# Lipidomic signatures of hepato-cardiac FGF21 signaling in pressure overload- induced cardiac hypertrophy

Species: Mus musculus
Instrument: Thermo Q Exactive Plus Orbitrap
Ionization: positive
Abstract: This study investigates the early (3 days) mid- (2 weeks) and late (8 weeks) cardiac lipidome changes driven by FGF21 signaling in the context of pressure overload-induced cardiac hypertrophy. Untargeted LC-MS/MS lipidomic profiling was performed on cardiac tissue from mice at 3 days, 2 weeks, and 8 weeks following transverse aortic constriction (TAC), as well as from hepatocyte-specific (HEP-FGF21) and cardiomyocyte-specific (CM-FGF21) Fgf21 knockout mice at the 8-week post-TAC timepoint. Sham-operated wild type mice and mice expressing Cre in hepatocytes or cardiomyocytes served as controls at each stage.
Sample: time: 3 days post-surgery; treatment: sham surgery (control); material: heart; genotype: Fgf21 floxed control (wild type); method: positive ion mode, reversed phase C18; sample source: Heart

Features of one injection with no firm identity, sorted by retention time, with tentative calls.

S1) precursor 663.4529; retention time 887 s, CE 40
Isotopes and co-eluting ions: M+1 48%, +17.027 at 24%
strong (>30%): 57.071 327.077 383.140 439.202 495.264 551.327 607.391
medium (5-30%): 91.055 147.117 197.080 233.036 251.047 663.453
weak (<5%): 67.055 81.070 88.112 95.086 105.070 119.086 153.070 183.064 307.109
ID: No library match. Formula: undetermined. Neutral losses: C4H8 to 607.391. By mass alone: 147.117 C11H15+, 91.055 C7H7+, 57.071 C4H9+.

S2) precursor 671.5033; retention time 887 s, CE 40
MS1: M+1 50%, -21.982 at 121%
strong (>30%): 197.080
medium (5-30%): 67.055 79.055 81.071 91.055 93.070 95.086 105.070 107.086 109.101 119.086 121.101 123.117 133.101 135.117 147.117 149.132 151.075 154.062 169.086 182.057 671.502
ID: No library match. Formula: undetermined. By mass alone: 149.132 C11H17+, 147.117 C11H15+, 135.117 C10H15+, 133.101 C10H13+, 123.117 C9H15+, 121.101 C9H13+, 119.086 C9H11+, 109.101 C8H13+, 107.086 C8H11+, 105.070 C8H9+, 95.086 C7H11+, 93.070 C7H9+, 91.055 C7H7+, 81.071 C6H9+, 79.055 C6H7+, 67.055 C5H7+.

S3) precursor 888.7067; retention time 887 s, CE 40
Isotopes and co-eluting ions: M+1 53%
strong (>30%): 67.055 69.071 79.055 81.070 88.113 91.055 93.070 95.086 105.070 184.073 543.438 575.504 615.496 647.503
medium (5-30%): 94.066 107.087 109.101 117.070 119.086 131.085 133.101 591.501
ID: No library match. Formula: undetermined. By mass alone: 133.101 C10H13+, 119.086 C9H11+, 117.070 C9H9+, 109.101 C8H13+, 107.087 C8H11+, 105.070 C8H9+, 95.086 C7H11+, 94.066 C6H8N+, 93.070 C7H9+, 91.055 C7H7+, 88.113 C5H14N+, 81.070 C6H9+, 79.055 C6H7+, 69.071 C5H9+, 67.055 C5H7+. Often a marker: 91.055 (benzyl or tropylium); isomers are possible.

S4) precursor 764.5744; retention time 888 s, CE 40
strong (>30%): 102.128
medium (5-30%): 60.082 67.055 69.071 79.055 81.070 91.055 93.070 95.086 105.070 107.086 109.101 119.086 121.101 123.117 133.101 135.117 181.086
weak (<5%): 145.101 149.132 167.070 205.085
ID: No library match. Formula: undetermined. By mass alone: 135.117 C10H15+, 133.101 C10H13+, 123.117 C9H15+, 121.101 C9H13+, 119.086 C9H11+, 109.101 C8H13+, 107.086 C8H11+, 105.070 C8H9+, 102.128 C6H16N+, 95.086 C7H11+, 93.070 C7H9+, 91.055 C7H7+, 81.070 C6H9+, 79.055 C6H7+, 69.071 C5H9+, 67.055 C5H7+, 60.082 C3H10N+. The spectrum may be mixed.

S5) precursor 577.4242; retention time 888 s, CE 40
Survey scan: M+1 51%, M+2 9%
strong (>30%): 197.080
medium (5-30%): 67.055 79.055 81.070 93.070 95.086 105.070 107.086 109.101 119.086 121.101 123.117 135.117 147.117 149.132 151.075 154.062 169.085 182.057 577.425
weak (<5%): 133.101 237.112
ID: Tentative composition C38H57O4+.
Peak assignments: 577.425: C38H57O4+ precursor; 237.112: C13H17O4+; 197.080: C10H13O4+; 169.085: C9H13O3+; 154.062: C8H10O3+•; 151.075: C9H11O2+; 149.132: C11H17+; 147.117: C11H15+; 135.117: C10H15+; 133.101: C10H13+; 123.117: C9H15+; 121.101: C9H13+; 119.086: C9H11+; 109.101: C8H13+; 107.086: C8H11+; 105.070: C8H9+; 95.086: C7H11+; 93.070: C7H9+; 81.070: C6H9+; 79.055: C6H7+; 67.055: C5H7+

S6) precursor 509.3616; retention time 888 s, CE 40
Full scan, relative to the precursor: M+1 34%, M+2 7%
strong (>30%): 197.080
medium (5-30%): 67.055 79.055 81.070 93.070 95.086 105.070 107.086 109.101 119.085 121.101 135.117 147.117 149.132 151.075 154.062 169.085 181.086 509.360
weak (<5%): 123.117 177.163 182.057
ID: Tentative composition C33H49O4+.
Peak assignments: 509.360: C33H49O4+ precursor; 197.080: C10H13O4+; 181.086: C10H13O3+; 177.163: C13H21+; 169.085: C9H13O3+; 151.075: C9H11O2+; 149.132: C11H17+; 147.117: C11H15+; 135.117: C10H15+; 123.117: C9H15+; 121.101: C9H13+; 119.085: C9H11+; 109.101: C8H13+; 107.086: C8H11+; 105.070: C8H9+; 95.086: C7H11+; 93.070: C7H9+; 81.070: C6H9+; 79.055: C6H7+; 67.055: C5H7+

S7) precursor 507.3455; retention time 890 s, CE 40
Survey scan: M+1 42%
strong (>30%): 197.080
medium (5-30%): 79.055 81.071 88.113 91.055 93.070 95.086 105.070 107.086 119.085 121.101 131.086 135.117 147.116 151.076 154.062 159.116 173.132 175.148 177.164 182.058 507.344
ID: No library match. Tentative formulas, best first: C33H47O4+ (88% of fragment height). Under C33H47O4+: peaks explained: 197.080 C10H13O4+, 177.164 C13H21+, 173.132 C13H17+, 151.076 C9H11O2+, 147.116 C11H15+, 135.117 C10H15+, 131.086 C10H11+, 121.101 C9H13+, 119.085 C9H11+, 107.086 C8H11+, 105.070 C8H9+, 95.086 C7H11+, 93.070 C7H9+, 91.055 C7H7+, 81.071 C6H9+, 79.055 C6H7+.

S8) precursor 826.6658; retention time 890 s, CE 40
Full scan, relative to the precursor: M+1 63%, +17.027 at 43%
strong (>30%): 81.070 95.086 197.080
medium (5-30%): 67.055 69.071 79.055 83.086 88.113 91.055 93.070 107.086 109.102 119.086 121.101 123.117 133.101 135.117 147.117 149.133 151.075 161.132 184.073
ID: Probably PE 43:1, C48H94NO8P, as [M+H-H2O]+. A better scan would help confirm this.
Peak assignments: 197.080: C10H13O4+; 184.073: C9H12O4+•; 161.132: C12H17+; 151.075: C9H11O2+; 149.133: C11H17+; 147.117: C11H15+; 135.117: C10H15+; 133.101: C10H13+; 123.117: C9H15+; 121.101: C9H13+; 119.086: C9H11+; 109.102: C8H13+; 107.086: C8H11+; 95.086: C7H11+; 93.070: C7H9+; 91.055: C7H7+; 88.113: C5H14N+; 83.086: C6H11+; 81.070: C6H9+; 79.055: C6H7+; 69.071: C5H9+; 67.055: C5H7+

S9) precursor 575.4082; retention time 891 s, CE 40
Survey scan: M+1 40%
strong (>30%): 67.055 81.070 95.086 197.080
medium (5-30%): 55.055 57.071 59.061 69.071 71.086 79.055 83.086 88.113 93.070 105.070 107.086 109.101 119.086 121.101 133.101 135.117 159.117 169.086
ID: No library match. Formula: undetermined. By mass alone: 159.117 C12H15+, 135.117 C10H15+, 133.101 C10H13+, 121.101 C9H13+, 119.086 C9H11+, 109.101 C8H13+, 107.086 C8H11+, 105.070 C8H9+, 95.086 C7H11+, 93.070 C7H9+, 88.113 C5H14N+, 83.086 C6H11+, 81.070 C6H9+, 79.055 C6H7+, 71.086 C5H11+, 69.071 C5H9+, 67.055 C5H7+, 59.061 C2H7N2+, 57.071 C4H9+, 55.055 C4H7+.

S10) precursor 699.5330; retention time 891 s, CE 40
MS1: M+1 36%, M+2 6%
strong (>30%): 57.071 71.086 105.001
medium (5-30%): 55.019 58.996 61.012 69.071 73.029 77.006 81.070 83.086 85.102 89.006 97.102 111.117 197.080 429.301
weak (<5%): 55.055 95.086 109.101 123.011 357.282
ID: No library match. Formula: undetermined. By mass alone: 111.117 C8H15+, 97.102 C7H13+, 85.102 C6H13+, 83.086 C6H11+, 81.070 C6H9+, 73.029 C3H5O2+, 71.086 C5H11+, 69.071 C5H9+, 57.071 C4H9+, 55.019 C3H3O+.

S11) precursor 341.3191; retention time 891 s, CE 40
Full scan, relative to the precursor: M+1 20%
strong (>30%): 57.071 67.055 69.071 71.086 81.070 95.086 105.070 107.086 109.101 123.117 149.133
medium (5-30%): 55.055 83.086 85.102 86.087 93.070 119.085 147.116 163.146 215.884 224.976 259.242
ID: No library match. Tentative formulas, best first: C25H41+ (92% of fragment height). Under C25H41+: assigned ions: 259.242 C19H31+, 149.133 C11H17+, 147.116 C11H15+, 123.117 C9H15+, 119.085 C9H11+, 109.101 C8H13+, 107.086 C8H11+, 105.070 C8H9+, 95.086 C7H11+, 93.070 C7H9+, 85.102 C6H13+, 83.086 C6H11+, 81.070 C6H9+, 71.086 C5H11+, 69.071 C5H9+, 67.055 C5H7+, 57.071 C4H9+, 55.055 C4H7+.

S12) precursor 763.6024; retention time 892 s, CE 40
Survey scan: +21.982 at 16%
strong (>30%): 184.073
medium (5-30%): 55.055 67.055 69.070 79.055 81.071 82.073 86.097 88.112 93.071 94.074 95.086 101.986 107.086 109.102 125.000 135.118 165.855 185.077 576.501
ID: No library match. Formula: undetermined. By mass alone: 135.118 C10H15+, 109.102 C8H13+, 107.086 C8H11+, 95.086 C7H11+, 93.071 C7H9+, 88.112 C5H14N+, 86.097 C5H12N+, 81.071 C6H9+, 79.055 C6H7+, 69.070 C5H9+, 67.055 C5H7+, 55.055 C4H7+.

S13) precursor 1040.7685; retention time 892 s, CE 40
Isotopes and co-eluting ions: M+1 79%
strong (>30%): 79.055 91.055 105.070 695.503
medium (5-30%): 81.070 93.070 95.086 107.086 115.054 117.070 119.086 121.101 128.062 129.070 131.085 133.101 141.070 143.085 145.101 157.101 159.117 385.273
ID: Tentative composition C69H102NO6+.
Peak assignments: 695.503: C47H67O4+; 385.273: C25H37O3+; 159.117: C12H15+; 157.101: C12H13+; 145.101: C11H13+; 143.085: C11H11+; 141.070: C11H9+; 133.101: C10H13+; 131.085: C10H11+; 129.070: C10H9+; 121.101: C9H13+; 119.086: C9H11+; 117.070: C9H9+; 115.054: C9H7+; 107.086: C8H11+; 105.070: C8H9+; 95.086: C7H11+; 93.070: C7H9+; 91.055: C7H7+; 81.070: C6H9+; 79.055: C6H7+

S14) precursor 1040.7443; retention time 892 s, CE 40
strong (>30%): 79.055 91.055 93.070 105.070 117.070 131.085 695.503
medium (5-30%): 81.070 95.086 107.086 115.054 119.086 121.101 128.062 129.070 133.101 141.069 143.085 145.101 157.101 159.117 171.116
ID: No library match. Formula: undetermined. By mass alone: 159.117 C12H15+, 157.101 C12H13+, 145.101 C11H13+, 143.085 C11H11+, 133.101 C10H13+, 131.085 C10H11+, 129.070 C10H9+, 121.101 C9H13+, 119.086 C9H11+, 117.070 C9H9+, 115.054 C9H7+, 107.086 C8H11+, 105.070 C8H9+, 95.086 C7H11+, 93.070 C7H9+, 91.055 C7H7+, 81.070 C6H9+, 79.055 C6H7+. Often a marker: 91.055 (benzyl or tropylium); isomers are possible. The spectrum may be mixed.

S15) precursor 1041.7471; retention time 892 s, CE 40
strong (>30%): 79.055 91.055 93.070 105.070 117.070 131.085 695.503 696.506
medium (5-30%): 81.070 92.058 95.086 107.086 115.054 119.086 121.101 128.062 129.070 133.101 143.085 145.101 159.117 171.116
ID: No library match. Formula: undetermined. By mass alone: 159.117 C12H15+, 145.101 C11H13+, 143.085 C11H11+, 133.101 C10H13+, 131.085 C10H11+, 129.070 C10H9+, 121.101 C9H13+, 119.086 C9H11+, 117.070 C9H9+, 115.054 C9H7+, 107.086 C8H11+, 105.070 C8H9+, 95.086 C7H11+, 93.070 C7H9+, 91.055 C7H7+, 81.070 C6H9+, 79.055 C6H7+. Often a marker: 91.055 (benzyl or tropylium); isomers are possible. The spectrum may be mixed.

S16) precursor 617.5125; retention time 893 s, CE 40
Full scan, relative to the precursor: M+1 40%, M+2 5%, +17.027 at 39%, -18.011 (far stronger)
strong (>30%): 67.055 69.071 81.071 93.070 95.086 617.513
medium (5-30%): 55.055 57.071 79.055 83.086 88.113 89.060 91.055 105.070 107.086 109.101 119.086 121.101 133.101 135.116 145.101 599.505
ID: Tentative composition C39H69O5+.
Peak assignments: 617.513: C39H69O5+ precursor; 599.505: C39H67O4+; 145.101: C11H13+; 135.116: C10H15+; 133.101: C10H13+; 121.101: C9H13+; 119.086: C9H11+; 109.101: C8H13+; 107.086: C8H11+; 105.070: C8H9+; 95.086: C7H11+; 93.070: C7H9+; 91.055: C7H7+; 83.086: C6H11+; 81.071: C6H9+; 79.055: C6H7+; 69.071: C5H9+; 67.055: C5H7+; 57.071: C4H9+; 55.055: C4H7+

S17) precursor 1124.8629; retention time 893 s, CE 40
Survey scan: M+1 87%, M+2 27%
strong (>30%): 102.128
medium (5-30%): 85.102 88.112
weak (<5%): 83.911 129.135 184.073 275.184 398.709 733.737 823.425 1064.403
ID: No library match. Formula: undetermined. By mass alone: 102.128 C6H16N+, 88.112 C5H14N+, 85.102 C6H13+.

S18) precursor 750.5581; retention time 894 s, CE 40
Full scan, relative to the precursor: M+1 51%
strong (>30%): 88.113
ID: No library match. Tentative formulas, best first: C47H77NO4P+ (100% of fragment height). By mass alone: 88.113 C5H14N+.

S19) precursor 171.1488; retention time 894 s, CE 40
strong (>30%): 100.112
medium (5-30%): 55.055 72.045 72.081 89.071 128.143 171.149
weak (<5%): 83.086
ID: Ion C9H19N2O+, likely [M+H]+ of C9H18N2O; structure open. The spectrum may be mixed.
Peak assignments: 171.149: C9H19N2O+ precursor; 128.143: C8H18N+; 100.112: C6H14N+; 89.071: C3H9N2O+; 83.086: C6H11+; 72.081: C4H10N+; 72.045: C3H6NO+; 55.055: C4H7+

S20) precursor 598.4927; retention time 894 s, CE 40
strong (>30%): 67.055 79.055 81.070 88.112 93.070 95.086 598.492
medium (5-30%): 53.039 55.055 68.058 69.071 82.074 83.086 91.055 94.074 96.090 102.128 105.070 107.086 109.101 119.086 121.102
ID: Tentative composition C39H65O4+.

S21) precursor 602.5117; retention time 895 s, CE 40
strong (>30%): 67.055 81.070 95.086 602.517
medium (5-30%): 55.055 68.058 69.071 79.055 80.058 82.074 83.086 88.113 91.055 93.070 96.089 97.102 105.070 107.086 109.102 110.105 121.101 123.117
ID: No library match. Tentative formulas, best first: C38H68NO4+ (79% of fragment height). By mass alone: 123.117 C9H15+, 121.101 C9H13+, 109.102 C8H13+, 107.086 C8H11+, 105.070 C8H9+, 97.102 C7H13+, 95.086 C7H11+, 93.070 C7H9+, 91.055 C7H7+, 88.113 C5H14N+, 83.086 C6H11+, 81.070 C6H9+, 79.055 C6H7+, 69.071 C5H9+, 67.055 C5H7+, 55.055 C4H7+. The spectrum may be mixed.

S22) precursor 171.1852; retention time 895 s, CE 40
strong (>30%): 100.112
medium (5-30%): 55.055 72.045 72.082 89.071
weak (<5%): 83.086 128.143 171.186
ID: Ion C10H23N2+, likely [M+H]+ of C10H22N2; structure open. The spectrum may be mixed.
Peak assignments: 171.186: C10H23N2+ precursor; 128.143: C8H18N+; 100.112: C6H14N+; 83.086: C6H11+; 72.082: C4H10N+; 55.055: C4H7+
